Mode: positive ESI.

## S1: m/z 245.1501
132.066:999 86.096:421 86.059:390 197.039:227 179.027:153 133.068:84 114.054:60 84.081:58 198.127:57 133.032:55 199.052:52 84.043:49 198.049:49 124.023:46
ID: C11H21N2O4+; most likely C11H20N2O4 as [M+H]+. No structure assigned. Likely class: Carboxylic acids and derivatives. A better scan would help confirm this. Eluted at 57 s.
Peaks: 132.066 = C5H10NO3+; 114.054 = C5H8NO2+; 86.096 = C5H12N+; 86.059 = C4H8NO+; 84.081 = C5H10N+
Ranked candidates for C11H20N2O4 [M+H]+: 0.20 CC(C)CC(N)C(=O)N1CC(O)CC1C(=O)O; 0.17 isoleucyl-hydroxyproline, CCC(C)C(N)C(=O)N1CC(O)CC1C(=O)O; 0.03 CCC(C)C(N)C(=O)N1CCC(O)C1C(=O)O; 0.60 other

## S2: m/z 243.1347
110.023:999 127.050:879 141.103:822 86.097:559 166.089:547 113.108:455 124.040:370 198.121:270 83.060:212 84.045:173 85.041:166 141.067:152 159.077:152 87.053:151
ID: Ion formula probably C11H19N2O4+. Eluted at 76 s.
Peaks: 159.077 = C6H11N2O3+ (C5H8O lost); 141.103 = C7H13N2O+; 127.050 = C5H7N2O2+; 124.040 = C6H6NO2+; 113.108 = C6H13N2+; 110.023 = C5H4NO2+; 86.097 = C5H12N+; 84.045 = C4H6NO+; 83.060 = C4H7N2+

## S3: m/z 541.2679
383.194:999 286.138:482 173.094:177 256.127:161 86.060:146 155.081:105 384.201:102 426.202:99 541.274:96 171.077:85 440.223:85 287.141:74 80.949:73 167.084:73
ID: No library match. No formula scored well. Fragments with one fitting formula: 86.060 C4H8NO+. Eluted at 114 s.

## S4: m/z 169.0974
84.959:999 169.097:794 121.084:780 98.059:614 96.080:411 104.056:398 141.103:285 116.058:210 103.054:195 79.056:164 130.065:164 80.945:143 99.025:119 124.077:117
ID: C8H13N2O2+; most likely C8H12N2O2 as [M+H]+. No structure assigned. Much of the strong signal is not assigned to this ion. Eluted at 80 s.

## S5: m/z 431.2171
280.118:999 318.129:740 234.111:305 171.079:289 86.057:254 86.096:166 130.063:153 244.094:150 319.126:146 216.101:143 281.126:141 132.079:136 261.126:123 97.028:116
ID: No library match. No formula scored well. Fragments with one fitting formula: 86.096 C5H12N+. Possible markers: 86.096 (leucine or isoleucine immonium). Eluted at 95 s.

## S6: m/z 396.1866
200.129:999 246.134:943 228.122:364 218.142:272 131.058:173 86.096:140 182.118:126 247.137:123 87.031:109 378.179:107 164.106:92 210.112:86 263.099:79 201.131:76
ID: C16H30NO10+; most likely C16H29NO10 as [M+H]+. No structure assigned. Eluted at 59 s.
Peaks: 246.134 = C11H20NO5+; 228.122 = C11H18NO4+; 210.112 = C11H16NO3+; 200.129 = C10H18NO3+; 182.118 = C10H16NO2+; 164.106 = C10H14NO+; 86.096 = C5H12N+

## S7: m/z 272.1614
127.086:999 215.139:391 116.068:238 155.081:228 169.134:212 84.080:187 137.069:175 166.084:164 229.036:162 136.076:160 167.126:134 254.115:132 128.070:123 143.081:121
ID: Ion formula probably C12H22N3O4+. A better scan would help confirm this. Eluted at 70 s.
Peaks: 215.139 = C10H19N2O3+ (C2H3NO lost); 169.134 = C9H17N2O+; 155.081 = C7H11N2O2+; 143.081 = C6H11N2O2+; 136.076 = C8H10NO+; 128.070 = C6H10NO2+; 127.086 = C6H11N2O+; 84.080 = C5H10N+
Ranked candidates for C12H21N3O4 [M+H]+: 0.18 Gly-Pro-Val, CC(C)C(NC(=O)C1CCCN1C(=O)CN)C(=O)O; 0.82 other

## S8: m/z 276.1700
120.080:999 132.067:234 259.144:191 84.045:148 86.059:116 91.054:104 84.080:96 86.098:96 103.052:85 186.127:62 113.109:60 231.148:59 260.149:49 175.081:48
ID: Ion formula probably C15H22N3O2+. Eluted at 89 s.
Peaks: 259.144 = C15H19N2O2+ (NH3 lost); 231.148 = C14H19N2O+ (CH3NO lost); 186.127 = C13H16N+ (C2H6N2O2 lost); 132.067 = C8H8N2+•; 120.080 = C8H10N+; 91.054 = C7H7+; 84.080 = C5H10N+; 84.045 = C4H6NO+

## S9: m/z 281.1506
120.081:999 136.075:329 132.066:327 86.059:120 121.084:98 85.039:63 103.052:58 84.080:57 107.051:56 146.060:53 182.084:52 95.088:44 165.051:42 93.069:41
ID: Ion formula probably C14H21N2O4+. Likely class: Carboxylic acids and derivatives. Eluted at 87 s.
Peaks: 146.060 = C9H8NO+; 136.075 = C8H10NO+; 132.066 = C5H10NO3+; 120.081 = C8H10N+; 93.069 = C7H9+; 86.059 = C4H8NO+; 85.039 = C3H5N2O+; 84.080 = C5H10N+

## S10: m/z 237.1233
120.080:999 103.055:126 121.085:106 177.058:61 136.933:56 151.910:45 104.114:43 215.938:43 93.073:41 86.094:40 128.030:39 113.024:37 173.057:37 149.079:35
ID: C12H17N2O3+; most likely C12H16N2O3 as [M+H]+. No structure assigned. Likely class: Carboxylic acids and derivatives. Eluted at 85 s.
Peaks: 120.080 = C8H10N+; 103.055 = C8H7+

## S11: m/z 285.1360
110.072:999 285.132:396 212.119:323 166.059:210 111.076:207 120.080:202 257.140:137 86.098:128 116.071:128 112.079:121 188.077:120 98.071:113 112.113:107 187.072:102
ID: C15H17N4O2+; most likely C15H16N4O2 as [M+H]+. No structure assigned. A better scan would help confirm this. Eluted at 117 s.
Peaks: 285.132 = C15H17N4O2+ precursor; 257.140 = C14H17N4O+ (CO lost); 212.119 = C13H14N3+ (C2H3NO2 lost); 120.080 = C8H10N+; 116.071 = C5H10NO2+; 110.072 = C5H8N3+; 98.071 = C4H8N3+
Ranked candidates for C15H16N4O2 [M+H]+: 0.32 CYCLO(-HIS-PHE), O=C1NC(Cc2cnc[nH]2)C(=O)NC1Cc1ccccc1; 0.68 other

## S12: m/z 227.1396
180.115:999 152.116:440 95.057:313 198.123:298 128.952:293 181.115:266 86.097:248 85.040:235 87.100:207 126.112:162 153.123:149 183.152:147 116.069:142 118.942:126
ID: Ion formula probably C11H19N2O3+. This spectrum alone may not be enough to confirm it. Eluted at 99 s.

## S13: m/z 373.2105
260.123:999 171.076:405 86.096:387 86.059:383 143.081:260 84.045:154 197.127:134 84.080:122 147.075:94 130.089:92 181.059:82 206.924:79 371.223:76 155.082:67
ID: Ion formula probably C16H29N4O6+. A better scan would help confirm this. Eluted at 117 s.
Peaks: 260.123 = C10H18N3O5+; 197.127 = C10H17N2O2+; 171.076 = C7H11N2O3+; 155.082 = C7H11N2O2+; 147.075 = C5H11N2O3+; 143.081 = C6H11N2O2+; 86.096 = C5H12N+; 86.059 = C4H8NO+; 84.080 = C5H10N+; 84.045 = C4H6NO+

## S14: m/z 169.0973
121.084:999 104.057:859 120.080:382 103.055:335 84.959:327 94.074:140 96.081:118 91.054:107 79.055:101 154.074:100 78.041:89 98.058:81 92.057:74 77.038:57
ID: Ion formula probably C8H13N2O2+. Eluted at 75 s.

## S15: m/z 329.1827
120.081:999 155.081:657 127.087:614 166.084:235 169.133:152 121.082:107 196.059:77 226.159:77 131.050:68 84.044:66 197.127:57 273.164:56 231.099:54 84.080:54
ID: C14H25N4O5+; most likely C14H24N4O5 as [M+H]+. No structure assigned. A better scan would help confirm this. Eluted at 67 s.
Peaks: 231.099 = C9H15N2O5+ (C5H10N2 lost); 197.127 = C10H17N2O2+; 169.133 = C9H17N2O+; 155.081 = C7H11N2O2+; 131.050 = C9H7O+; 127.087 = C6H11N2O+; 120.081 = C8H10N+; 84.080 = C5H10N+; 84.044 = C4H6NO+

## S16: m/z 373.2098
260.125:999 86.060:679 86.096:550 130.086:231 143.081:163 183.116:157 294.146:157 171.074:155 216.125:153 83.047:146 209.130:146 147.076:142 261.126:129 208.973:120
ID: C16H29N4O6+; most likely C16H28N4O6 as [M+H]+. No structure assigned. A better scan would help confirm this. Eluted at 111 s.
Peaks: 294.146 = C14H20N3O4+ (C2H9NO2 lost); 260.125 = C10H18N3O5+; 216.125 = C13H16N2O+•; 183.116 = C14H15+; 147.076 = C5H11N2O3+; 143.081 = C6H11N2O2+; 130.086 = C6H12NO2+; 86.096 = C5H12N+; 86.060 = C4H8NO+

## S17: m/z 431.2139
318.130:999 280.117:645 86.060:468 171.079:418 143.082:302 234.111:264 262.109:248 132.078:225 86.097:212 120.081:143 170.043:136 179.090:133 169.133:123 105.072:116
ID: C18H31N4O8+; most likely C18H30N4O8 as [M+H]+. No structure assigned. Likely class: Carboxylic acids and derivatives. A better scan would help confirm this. Eluted at 97 s.
Peaks: 318.130 = C12H20N3O7+; 280.117 = C14H18NO5+; 234.111 = C13H16NO3+; 171.079 = C12H11O+; 169.133 = C9H17N2O+; 143.082 = C6H11N2O2+; 120.081 = C8H10N+; 86.097 = C5H12N+; 86.060 = C4H8NO+
Ranked candidates for C18H30N4O8 [M+H]+: 0.14 CCC(C)C(N)C(=O)N1CC(O)CC1C(=O)NCC(=O)NC(CCC(=O)O)C(=O)O (in silico); 0.03 CC(C)CC(N)C(=O)N1CC(O)CC1C(=O)NCC(=O)NC(CCC(=O)O)C(=O)O (in silico); 0.83 other

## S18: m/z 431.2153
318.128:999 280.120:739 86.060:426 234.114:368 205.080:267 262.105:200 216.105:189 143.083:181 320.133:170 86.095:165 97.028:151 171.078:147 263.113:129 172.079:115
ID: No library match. No formula scored well. Fragments with one fitting formula: 86.060 C4H8NO+. Eluted at 98 s.

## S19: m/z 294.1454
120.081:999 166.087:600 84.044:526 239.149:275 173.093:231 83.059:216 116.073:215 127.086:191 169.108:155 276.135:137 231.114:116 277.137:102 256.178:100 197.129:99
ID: [M+H]+ of C14H19N3O4; probably Gln-Phe, NC(=O)CCC(N)C(=O)NC(Cc1ccccc1)C(=O)O or a near isomer. Likely class: Carboxylic acids and derivatives. Eluted at 119 s.
Peaks: 276.135 = C14H18N3O3+ (H2O lost); 231.114 = C13H15N2O2+ (CH5NO2 lost); 197.129 = C10H17N2O2+ (C4H3NO2 lost); 173.093 = C7H13N2O3+; 166.087 = C9H12NO2+; 127.086 = C6H11N2O+; 120.081 = C8H10N+; 84.044 = C4H6NO+; 83.059 = C4H7N2+
Ranked candidates for C14H19N3O4 [M+H]+: 0.80 Gln-Phe, NC(=O)CCC(N)C(=O)NC(Cc1ccccc1)C(=O)O; 0.20 other

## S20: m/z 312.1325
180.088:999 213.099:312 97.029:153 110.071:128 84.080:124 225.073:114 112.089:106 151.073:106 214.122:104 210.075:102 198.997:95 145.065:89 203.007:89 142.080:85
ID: Ion formula probably C12H18N5O5+. A better scan would help confirm this. Eluted at 112 s.
Peaks: 225.073 = C9H11N3O4+•; 210.075 = C10H12NO4+; 180.088 = C7H10N5O+; 151.073 = C7H9N3O+•; 110.071 = C5H8N3+; 97.029 = C5H5O2+; 84.080 = C5H10N+
Ranked candidates for C12H17N5O5 [M+H]+: 0.35 N2,N2-Dimethylguanosine, CN(C)c1nc2c(ncn2C2OC(CO)C(O)C2O)c(=O)[nH]1; 0.65 other

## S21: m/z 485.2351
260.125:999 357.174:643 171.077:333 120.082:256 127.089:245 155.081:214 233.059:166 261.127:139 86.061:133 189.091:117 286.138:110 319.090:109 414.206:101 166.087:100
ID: Ion formula probably C20H33N6O8+. A better scan would help confirm this. Eluted at 70 s.
Peaks: 319.090 = C10H15N4O8+; 260.125 = C10H18N3O5+; 233.059 = C16H9O2+; 189.091 = C12H13O2+; 171.077 = C7H11N2O3+; 166.087 = C9H12NO2+; 155.081 = C7H11N2O2+; 86.061 = C4H8NO+

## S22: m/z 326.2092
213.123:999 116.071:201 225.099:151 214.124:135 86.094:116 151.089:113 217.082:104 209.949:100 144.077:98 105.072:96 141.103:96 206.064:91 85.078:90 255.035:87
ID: Ion formula probably C16H28N3O4+. Eluted at 119 s.
Peaks: 225.099 = C11H15NO4+•; 214.124 = C14H16NO+; 213.123 = C10H17N2O3+; 144.077 = C5H10N3O2+; 141.103 = C7H13N2O+; 116.071 = C5H10NO2+
Ranked candidates for C16H27N3O4 [M+H]+: 0.39 Ile-Pro-Pro, CCC(C)C(N)C(=O)N1CCCC1C(=O)N1CCCC1C(=O)O; 0.08 Leu-Pro-Pro, CC(C)CC(N)C(=O)N1CCCC1C(=O)N1CCCC1C(=O)O; 0.53 other

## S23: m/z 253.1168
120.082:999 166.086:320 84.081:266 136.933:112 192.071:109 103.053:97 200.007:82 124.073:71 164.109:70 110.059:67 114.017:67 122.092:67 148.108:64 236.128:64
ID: C12H17N2O4+; most likely C12H16N2O4 as [M+H]+. No structure assigned. A better scan would help confirm this. Eluted at 103 s.
Peaks: 166.086 = C9H12NO2+ (C3H5NO2 lost); 120.082 = C8H10N+; 110.059 = C6H8NO+; 84.081 = C5H10N+

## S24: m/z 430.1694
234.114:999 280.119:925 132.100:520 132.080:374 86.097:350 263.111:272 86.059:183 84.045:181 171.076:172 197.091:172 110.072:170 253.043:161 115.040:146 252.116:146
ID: C19H28NO10+; most likely C19H27NO10 as [M+H]+. No structure assigned. A better scan would help confirm this. Eluted at 83 s.
Peaks: 280.119 = C14H18NO5+; 263.111 = C11H19O7+; 132.080 = C9H10N+; 86.097 = C5H12N+; 86.059 = C4H8NO+; 84.045 = C4H6NO+

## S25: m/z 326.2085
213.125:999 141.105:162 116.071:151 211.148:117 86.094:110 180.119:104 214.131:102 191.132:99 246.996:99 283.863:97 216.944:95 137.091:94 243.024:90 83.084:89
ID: C16H28N3O4+; most likely C16H27N3O4 as [M+H]+. No structure assigned. Eluted at 118 s.
Peaks: 213.125 = C13H15N3+•; 137.091 = C4H13N2O3+; 116.071 = C5H10NO2+
Ranked candidates for C16H27N3O4 [M+H]+: 0.39 Ile-Pro-Pro, CCC(C)C(N)C(=O)N1CCCC1C(=O)N1CCCC1C(=O)O; 0.24 Leu-Pro-Pro, CC(C)CC(N)C(=O)N1CCCC1C(=O)N1CCCC1C(=O)O; 0.37 other

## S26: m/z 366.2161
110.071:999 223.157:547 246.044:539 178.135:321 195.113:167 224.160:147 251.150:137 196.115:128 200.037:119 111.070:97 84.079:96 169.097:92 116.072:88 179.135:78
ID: C17H28N5O4+; most likely C17H27N5O4 as [M+H]+. No structure assigned. A better scan would help confirm this. Eluted at 91 s.
Peaks: 251.150 = C12H19N4O2+; 195.113 = C10H15N2O2+; 169.097 = C8H13N2O2+; 110.071 = C5H8N3+
Ranked candidates for C17H27N5O4 [M+H]+: 0.09 CCC(C)C(NC(=O)C(N)Cc1cnc[nH]1)C(=O)N1CCCC1C(=O)O; 0.05 CC(C)CC(NC(=O)C(N)Cc1cnc[nH]1)C(=O)N1CCCC1C(=O)O; 0.86 other

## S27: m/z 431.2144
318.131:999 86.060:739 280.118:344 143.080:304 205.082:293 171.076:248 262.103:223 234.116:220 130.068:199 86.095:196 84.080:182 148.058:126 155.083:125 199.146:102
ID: C18H31N4O8+; most likely C18H30N4O8 as [M+H]+. No structure assigned. A better scan would help confirm this. Eluted at 101 s.
Peaks: 280.118 = C14H18NO5+; 262.103 = C9H16N3O6+; 234.116 = C16H14N2+•; 205.082 = C7H13N2O5+; 171.076 = C7H11N2O3+; 155.083 = C7H11N2O2+; 86.060 = C4H8NO+; 84.080 = C5H10N+
Ranked candidates for C18H30N4O8 [M+H]+: 0.11 CCC(C)C(N)C(=O)N1CC(O)CC1C(=O)NCC(=O)NC(CCC(=O)O)C(=O)O (in silico); 0.03 CC(C)CC(N)C(=O)N1CC(O)CC1C(=O)NCC(=O)NC(CCC(=O)O)C(=O)O (in silico); 0.86 other

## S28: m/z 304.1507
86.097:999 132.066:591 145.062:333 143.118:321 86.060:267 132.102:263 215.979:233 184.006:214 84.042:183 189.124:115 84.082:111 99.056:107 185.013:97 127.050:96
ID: Ion formula probably C12H22N3O6+. Eluted at 116 s.
Peaks: 189.124 = C8H17N2O3+; 145.062 = C8H7N3+•; 143.118 = C7H15N2O+; 132.102 = C6H14NO2+; 132.066 = C5H10NO3+; 127.050 = C5H7N2O2+; 99.056 = C4H7N2O+; 86.097 = C5H12N+; 86.060 = C4H8NO+
Ranked candidates for C12H21N3O6 [M+H]+: 0.12 Asp-Gly-Leu, CC(C)CC(NC(=O)CNC(=O)C(N)CC(=O)O)C(=O)O; 0.09 Gly-Asp-Leu, CC(C)CC(NC(=O)C(CC(=O)O)NC(=O)CN)C(=O)O; 0.09 Asp-Gly-Ile, CCC(C)C(NC(=O)CNC(=O)C(N)CC(=O)O)C(=O)O; 0.05 Gly-Asp-Ile, CCC(C)C(NC(=O)C(CC(=O)O)NC(=O)CN)C(=O)O; 0.04 Leu-Gly-Asp, CC(C)CC(N)C(=O)NCC(=O)NC(CC(=O)O)C(=O)O; 0.61 other

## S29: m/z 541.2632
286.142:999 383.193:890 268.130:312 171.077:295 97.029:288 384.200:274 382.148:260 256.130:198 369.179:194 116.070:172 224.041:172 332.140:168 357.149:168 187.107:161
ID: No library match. No formula scored well. Fragments with one fitting formula: 116.070 C5H10NO2+. Eluted at 112 s.

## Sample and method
Source given for the study: multiple bacteria species
Acquired on: maXis
Sample: medium: fecal culture medium with bile salts; extract: methanol; time: 72 h anaerobic incubation; material: bacterial culture; strain: Bacteroides sp. D20; method: polar C18 reverse phase, positive ESI, maXis Q-ToF
Data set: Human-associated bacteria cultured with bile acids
